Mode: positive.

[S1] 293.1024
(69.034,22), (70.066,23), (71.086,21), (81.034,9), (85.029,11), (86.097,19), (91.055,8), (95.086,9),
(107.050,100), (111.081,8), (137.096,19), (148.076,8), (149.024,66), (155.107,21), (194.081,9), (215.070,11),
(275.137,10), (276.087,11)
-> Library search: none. No confident formula. By mass alone: 155.107 C9H15O2+, 149.024 C8H5O3+, 111.081 C7H11O+, 107.050 C7H7O+, 95.086 C7H11+, 91.055 C7H7+, 86.097 C5H12N+, 85.029 C4H5O2+, 81.034 C5H5O+, 71.086 C5H11+, 70.066 C4H8N+, 69.034 C4H5O+. Eluted at 373 s.

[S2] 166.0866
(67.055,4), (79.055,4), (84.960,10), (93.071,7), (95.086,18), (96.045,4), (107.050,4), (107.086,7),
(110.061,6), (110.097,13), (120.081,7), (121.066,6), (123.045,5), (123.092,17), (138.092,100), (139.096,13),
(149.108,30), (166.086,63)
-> Ion formula probably C9H12NO2+. Eluted at 373 s.
Peak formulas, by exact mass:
  166.086 precursor
  138.092 C8H12NO+ loss of CO
  123.045 C7H7O2+ loss of C2H5N
  121.066 C8H9O+ loss of CH3NO
  120.081 C8H10N+ loss of CH2O2
  110.097 C7H12N+ loss of C2O2
  110.061 C6H8NO+ loss of C3H4O
  107.086 C8H11+ loss of CHNO2
  95.086 C7H11+ loss of C2HNO2
  93.071 C7H9+ loss of C2H3NO2
  79.055 C6H7+ loss of C3H5NO2

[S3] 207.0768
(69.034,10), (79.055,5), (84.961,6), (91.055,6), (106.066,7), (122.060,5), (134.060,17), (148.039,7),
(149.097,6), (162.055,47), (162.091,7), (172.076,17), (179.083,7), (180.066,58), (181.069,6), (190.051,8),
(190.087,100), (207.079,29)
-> Ion formula probably C10H11N2O3+. Eluted at 374 s.
Peak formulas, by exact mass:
  207.079 precursor
  190.051 C10H8NO3+ loss of NH3
  180.066 C9H10NO3+ loss of HCN
  179.083 C9H11N2O2+ loss of CO
  162.055 C9H8NO2+ loss of CH3NO
  148.039 C8H6NO2+ loss of C2H5NO
  134.060 C8H8NO+ loss of C2H3NO2
  122.060 C7H8NO+ loss of C3H3NO2
  106.066 C7H8N+
  91.055 C7H7+
  79.055 C6H7+
  69.034 C4H5O+

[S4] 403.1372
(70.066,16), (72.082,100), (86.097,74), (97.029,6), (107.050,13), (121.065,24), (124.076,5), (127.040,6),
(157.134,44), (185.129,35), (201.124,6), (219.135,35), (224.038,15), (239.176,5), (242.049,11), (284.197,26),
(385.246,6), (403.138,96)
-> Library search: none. Formula candidates: C17H19N6O6+, score 0.15. By mass alone: 157.134 C8H17N2O+, 127.040 C6H7O3+, 124.076 C7H10NO+, 121.065 C8H9O+, 107.050 C7H7O+, 97.029 C5H5O2+, 86.097 C5H12N+, 72.082 C4H10N+, 70.066 C4H8N+. Eluted at 374 s.

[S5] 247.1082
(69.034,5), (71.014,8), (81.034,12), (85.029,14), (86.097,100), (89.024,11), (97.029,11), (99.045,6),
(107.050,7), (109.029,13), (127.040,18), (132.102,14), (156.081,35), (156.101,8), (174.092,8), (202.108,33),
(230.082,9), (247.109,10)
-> Ion C13H15N2O3+, likely [M+H]+ of C13H14N2O3; structure open. Eluted at 374 s.

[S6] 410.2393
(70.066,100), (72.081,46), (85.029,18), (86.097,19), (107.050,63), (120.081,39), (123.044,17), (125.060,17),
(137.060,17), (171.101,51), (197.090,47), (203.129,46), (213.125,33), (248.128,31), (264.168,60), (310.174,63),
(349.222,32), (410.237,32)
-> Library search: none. No confident formula. By mass alone: 125.060 C7H9O2+, 123.044 C7H7O2+, 120.081 C8H10N+, 107.050 C7H7O+, 86.097 C5H12N+, 85.029 C4H5O2+, 72.081 C4H10N+, 70.066 C4H8N+. Eluted at 374 s.

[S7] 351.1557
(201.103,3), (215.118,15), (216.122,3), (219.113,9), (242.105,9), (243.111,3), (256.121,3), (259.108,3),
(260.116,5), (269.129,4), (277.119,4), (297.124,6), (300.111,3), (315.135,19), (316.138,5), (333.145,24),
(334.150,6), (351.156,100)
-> Ion C17H23N2O6+, likely [M+H]+ of C17H22N2O6; structure open. Eluted at 375 s.
Peak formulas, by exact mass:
  351.156 precursor
  333.145 C17H21N2O5+ loss of H2O
  297.124 C17H17N2O3+ loss of 3 H2O
  277.119 C14H17N2O4+ loss of C3H6O2
  259.108 C14H15N2O3+ loss of C3H8O3
  256.121 C15H16N2O2+•
  242.105 C14H14N2O2+•
  219.113 C12H15N2O2+
  215.118 C13H15N2O+
  201.103 C12H13N2O+

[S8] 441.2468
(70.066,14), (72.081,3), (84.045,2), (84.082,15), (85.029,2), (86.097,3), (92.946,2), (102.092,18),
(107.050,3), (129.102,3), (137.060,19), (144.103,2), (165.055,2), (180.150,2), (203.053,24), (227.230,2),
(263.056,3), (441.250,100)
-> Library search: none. No confident formula. By mass alone: 144.103 C7H14NO2+, 107.050 C7H7O+, 102.092 C5H12NO+, 86.097 C5H12N+, 85.029 C4H5O2+, 84.082 C5H10N+, 84.045 C4H6NO+, 72.081 C4H10N+, 70.066 C4H8N+. Eluted at 375 s.

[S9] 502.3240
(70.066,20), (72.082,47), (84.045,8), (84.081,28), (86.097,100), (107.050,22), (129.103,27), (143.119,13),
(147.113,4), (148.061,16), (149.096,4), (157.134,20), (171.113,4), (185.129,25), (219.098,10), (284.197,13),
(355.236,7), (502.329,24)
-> Ion C23H44N5O7+, likely [M+H]+ of C23H43N5O7; structure open. A better scan would help confirm this. Eluted at 375 s.
Peak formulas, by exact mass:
  502.329 precursor
  355.236 C17H31N4O4+
  219.098 C8H15N2O5+
  185.129 C9H17N2O2+
  171.113 C8H15N2O2+
  157.134 C8H17N2O+
  148.061 C5H10NO4+
  143.119 C7H15N2O+
  129.103 C6H13N2O+
  107.050 C7H7O+
  86.097 C5H12N+
  84.081 C5H10N+
  84.045 C4H6NO+
  72.082 C4H10N+
  70.066 C4H8N+

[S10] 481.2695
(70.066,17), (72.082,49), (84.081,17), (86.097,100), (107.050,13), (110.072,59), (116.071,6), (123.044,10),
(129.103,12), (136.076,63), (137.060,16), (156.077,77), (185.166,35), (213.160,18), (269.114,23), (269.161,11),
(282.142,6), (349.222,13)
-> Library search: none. No confident formula. By mass alone: 156.077 C6H10N3O2+, 136.076 C8H10NO+, 129.103 C6H13N2O+, 123.044 C7H7O2+, 116.071 C5H10NO2+, 110.072 C5H8N3+, 107.050 C7H7O+, 86.097 C5H12N+, 84.081 C5H10N+, 72.082 C4H10N+, 70.066 C4H8N+. Eluted at 375 s.

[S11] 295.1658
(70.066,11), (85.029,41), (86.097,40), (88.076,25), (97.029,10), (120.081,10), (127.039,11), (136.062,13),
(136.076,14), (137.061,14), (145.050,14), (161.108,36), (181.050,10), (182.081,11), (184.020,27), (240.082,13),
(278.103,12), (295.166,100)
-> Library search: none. No confident formula. By mass alone: 145.050 C6H9O4+, 137.061 C8H9O2+, 136.076 C8H10NO+, 136.062 C5H6N5+, 97.029 C5H5O2+, 88.076 C4H10NO+, 86.097 C5H12N+, 85.029 C4H5O2+, 70.066 C4H8N+. Eluted at 376 s.

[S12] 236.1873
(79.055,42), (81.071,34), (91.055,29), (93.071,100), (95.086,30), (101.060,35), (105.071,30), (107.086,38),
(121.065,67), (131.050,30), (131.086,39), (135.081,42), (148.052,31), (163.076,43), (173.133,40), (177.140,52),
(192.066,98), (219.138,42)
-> Composition C12H22N5+; not identified further. A better scan would help confirm this. Some main peaks are unassigned, so the spectrum may be mixed. Eluted at 378 s.

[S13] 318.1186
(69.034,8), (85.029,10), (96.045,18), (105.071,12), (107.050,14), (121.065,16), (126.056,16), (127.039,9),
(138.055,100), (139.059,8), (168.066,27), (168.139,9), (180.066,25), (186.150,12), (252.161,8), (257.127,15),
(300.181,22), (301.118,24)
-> Ion formula probably C13H20NO8+. Eluted at 378 s.
Peak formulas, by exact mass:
  301.118 C13H19NO7+•
  257.127 C12H19NO5+•
  186.150 C10H20NO2+
  180.066 C9H10NO3+
  168.139 C10H18NO+
  168.066 C8H10NO3+
  138.055 C7H8NO2+
  127.039 C6H7O3+
  126.056 C6H8NO2+
  121.065 C8H9O+
  107.050 C7H7O+
  105.071 C8H9+
  96.045 C5H6NO+
  85.029 C4H5O2+
  69.034 C4H5O+

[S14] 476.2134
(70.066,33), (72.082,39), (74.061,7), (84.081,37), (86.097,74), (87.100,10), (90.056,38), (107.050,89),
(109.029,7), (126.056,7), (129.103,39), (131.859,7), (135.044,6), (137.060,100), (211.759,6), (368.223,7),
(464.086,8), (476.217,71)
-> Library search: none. No confident formula. By mass alone: 129.103 C6H13N2O+, 126.056 C6H8NO2+, 109.029 C6H5O2+, 107.050 C7H7O+, 90.056 C3H8NO2+, 86.097 C5H12N+, 84.081 C5H10N+, 74.061 C3H8NO+, 72.082 C4H10N+, 70.066 C4H8N+. Eluted at 378 s.

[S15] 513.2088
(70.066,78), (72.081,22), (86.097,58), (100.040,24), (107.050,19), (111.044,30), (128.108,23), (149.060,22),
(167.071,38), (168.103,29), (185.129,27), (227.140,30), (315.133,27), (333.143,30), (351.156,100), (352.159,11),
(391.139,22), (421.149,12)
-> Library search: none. No confident formula. Losses from the precursor: C6H10O5 to 351.156. By mass alone: 128.108 C7H14NO+, 111.044 C6H7O2+, 107.050 C7H7O+, 100.040 C4H6NO2+, 86.097 C5H12N+, 72.081 C4H10N+, 70.066 C4H8N+. Eluted at 379 s.

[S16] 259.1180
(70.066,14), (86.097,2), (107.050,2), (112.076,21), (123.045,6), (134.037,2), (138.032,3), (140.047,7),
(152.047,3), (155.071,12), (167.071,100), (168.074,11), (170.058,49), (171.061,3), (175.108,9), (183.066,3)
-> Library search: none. No confident formula. By mass alone: 155.071 C8H11O3+, 123.045 C7H7O2+, 112.076 C6H10NO+, 70.066 C4H8N+. Eluted at 379 s.

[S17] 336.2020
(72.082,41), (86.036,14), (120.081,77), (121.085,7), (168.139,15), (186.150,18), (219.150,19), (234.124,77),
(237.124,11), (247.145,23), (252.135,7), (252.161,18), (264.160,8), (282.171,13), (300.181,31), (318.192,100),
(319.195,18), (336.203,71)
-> Ion formula probably C15H30NO7+. Eluted at 380 s.
Peak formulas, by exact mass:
  336.203 precursor
  318.192 C15H28NO6+ loss of H2O
  300.181 C15H26NO5+ loss of 2 H2O
  282.171 C15H24NO4+ loss of 3 H2O
  264.160 C15H22NO3+ loss of H8O4
  252.161 C14H22NO3+ loss of CH8O4
  186.150 C10H20NO2+
  168.139 C10H18NO+
  120.081 C8H10N+
  72.082 C4H10N+

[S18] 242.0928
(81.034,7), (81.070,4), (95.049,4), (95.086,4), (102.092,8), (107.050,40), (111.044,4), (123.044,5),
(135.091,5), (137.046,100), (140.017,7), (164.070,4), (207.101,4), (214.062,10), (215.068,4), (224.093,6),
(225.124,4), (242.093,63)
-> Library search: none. No confident formula. Losses from the precursor: C2H4 to 214.062. By mass alone: 107.050 C7H7O+, 102.092 C5H12NO+, 81.034 C5H5O+. Eluted at 381 s.

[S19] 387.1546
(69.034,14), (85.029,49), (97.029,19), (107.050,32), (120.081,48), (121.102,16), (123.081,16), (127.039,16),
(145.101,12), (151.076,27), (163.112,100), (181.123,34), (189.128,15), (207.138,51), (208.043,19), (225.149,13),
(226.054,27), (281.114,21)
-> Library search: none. No confident formula. By mass alone: 163.112 C11H15O+, 127.039 C6H7O3+, 123.081 C8H11O+, 121.102 C9H13+, 120.081 C8H10N+, 107.050 C7H7O+, 97.029 C5H5O2+, 85.029 C4H5O2+, 69.034 C4H5O+. Eluted at 382 s.

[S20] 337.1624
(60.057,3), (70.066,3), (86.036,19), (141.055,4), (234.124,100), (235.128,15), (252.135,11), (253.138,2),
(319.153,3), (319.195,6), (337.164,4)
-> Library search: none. No confident formula. Eluted at 382 s.

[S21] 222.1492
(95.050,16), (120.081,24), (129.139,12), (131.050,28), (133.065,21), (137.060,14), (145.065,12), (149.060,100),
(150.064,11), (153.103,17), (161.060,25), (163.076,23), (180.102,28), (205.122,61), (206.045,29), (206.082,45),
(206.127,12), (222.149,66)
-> Ion formula probably C13H20NO2+. Eluted at 383 s.
Peak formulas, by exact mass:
  222.149 precursor
  205.122 C13H17O2+ loss of NH3
  180.102 C10H14NO2+ loss of C3H6
  163.076 C10H11O2+ loss of C3H9N
  149.060 C9H9O2+ loss of C4H11N
  145.065 C10H9O+ loss of C3H11NO
  137.060 C8H9O2+ loss of C5H11N
  133.065 C9H9O+ loss of C4H11NO
  120.081 C8H10N+
  95.050 C6H7O+

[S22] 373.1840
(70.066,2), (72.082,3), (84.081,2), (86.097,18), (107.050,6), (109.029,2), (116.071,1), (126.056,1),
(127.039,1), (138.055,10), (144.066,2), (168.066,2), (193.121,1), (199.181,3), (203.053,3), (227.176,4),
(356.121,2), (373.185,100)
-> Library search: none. No confident formula. By mass alone: 168.066 C8H10NO3+, 144.066 C6H10NO3+, 138.055 C7H8NO2+, 127.039 C6H7O3+, 126.056 C6H8NO2+, 116.071 C5H10NO2+, 109.029 C6H5O2+, 107.050 C7H7O+, 86.097 C5H12N+, 84.081 C5H10N+, 72.082 C4H10N+, 70.066 C4H8N+. Eluted at 383 s.

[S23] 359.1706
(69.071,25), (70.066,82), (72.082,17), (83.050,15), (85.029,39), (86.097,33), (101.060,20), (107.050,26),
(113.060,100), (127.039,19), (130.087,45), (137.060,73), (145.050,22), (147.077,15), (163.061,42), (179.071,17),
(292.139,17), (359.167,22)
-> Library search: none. No confident formula. By mass alone: 130.087 C6H12NO2+, 127.039 C6H7O3+, 113.060 C6H9O2+, 107.050 C7H7O+, 101.060 C5H9O2+, 86.097 C5H12N+, 85.029 C4H5O2+, 83.050 C5H7O+, 72.082 C4H10N+, 70.066 C4H8N+. Eluted at 383 s.

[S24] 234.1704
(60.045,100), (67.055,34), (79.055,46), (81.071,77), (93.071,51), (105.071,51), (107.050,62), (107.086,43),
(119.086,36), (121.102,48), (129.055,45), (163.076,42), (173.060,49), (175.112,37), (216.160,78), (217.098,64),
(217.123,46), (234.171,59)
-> Ion formula probably C11H24NO4+. Eluted at 383 s.
Peak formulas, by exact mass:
  234.171 precursor
  216.160 C11H22NO3+ loss of H2O
  121.102 C9H13+
  119.086 C9H11+
  107.086 C8H11+
  107.050 C7H7O+
  105.071 C8H9+
  93.071 C7H9+
  81.071 C6H9+
  79.055 C6H7+
  67.055 C5H7+
  60.045 C2H6NO+

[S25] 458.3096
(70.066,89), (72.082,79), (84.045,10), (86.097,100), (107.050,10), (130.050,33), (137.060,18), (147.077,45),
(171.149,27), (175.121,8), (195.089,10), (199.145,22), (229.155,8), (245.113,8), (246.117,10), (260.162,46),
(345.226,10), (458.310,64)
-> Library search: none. No confident formula. By mass alone: 147.077 C5H11N2O3+, 130.050 C5H8NO3+, 107.050 C7H7O+, 86.097 C5H12N+, 84.045 C4H6NO+, 72.082 C4H10N+, 70.066 C4H8N+. Eluted at 384 s.

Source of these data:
Organism or sample type: Cyrtopodium glutiniferum
Acquired on: Q Exactive Plus
Preparation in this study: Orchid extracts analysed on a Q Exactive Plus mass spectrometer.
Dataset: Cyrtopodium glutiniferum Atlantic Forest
